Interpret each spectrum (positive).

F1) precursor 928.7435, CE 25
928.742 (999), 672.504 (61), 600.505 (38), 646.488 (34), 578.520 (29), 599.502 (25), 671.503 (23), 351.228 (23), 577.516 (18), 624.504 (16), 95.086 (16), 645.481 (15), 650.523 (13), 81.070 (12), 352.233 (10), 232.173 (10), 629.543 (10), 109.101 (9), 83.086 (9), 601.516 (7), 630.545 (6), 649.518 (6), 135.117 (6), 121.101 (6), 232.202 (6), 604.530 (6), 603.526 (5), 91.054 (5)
The ion is C59H100NaO6+. What was isolated is the M+1 isotope of that ion. The spectrum may be mixed. Observed at 16.3 min.

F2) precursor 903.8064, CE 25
623.500 (999, C36H67N2O6+), 621.485 (566, C36H65N2O6+), 601.518 (557), 599.500 (267, C34H67N2O6+), 604.533 (265, C38H70NO4+), 603.528 (177), 647.501 (170), 95.086 (169, C7H11+), 81.070 (159, C6H9+), 625.514 (141, C36H69N2O6+), 597.481 (128), 602.518 (123, C38H68NO4+), 605.536 (119), 225.922 (114), 109.101 (107, C8H13+), 123.117 (86, C9H15+), 83.086 (80, C6H11+), 575.502 (77), 606.540 (74), 121.101 (66, C9H13+), 265.251 (62), 107.085 (57, C8H11+), 97.101 (56, C7H13+), 135.117 (55, C10H15+)
Best ion formula, uncertain: C56H107N2O6+. This ion alone may not settle the call. Estimated probability 0.55. The spectrum may be mixed. Observed at 16.3 min.

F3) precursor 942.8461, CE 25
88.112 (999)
Best ion formula, uncertain: C60H112NO6+. A better scan would help confirm this. Estimated probability 0.81. Observed at 16.3 min.

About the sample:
Sample origin: Mus musculus
Acquired on: Thermo Q Exactive Plus Orbitrap
Method: positive mode, reversed phase C18
Material: liver
Time: 3 h NAC
Treatment: 24 h fasting then N-acetylcysteine
Genotype: wild type
Run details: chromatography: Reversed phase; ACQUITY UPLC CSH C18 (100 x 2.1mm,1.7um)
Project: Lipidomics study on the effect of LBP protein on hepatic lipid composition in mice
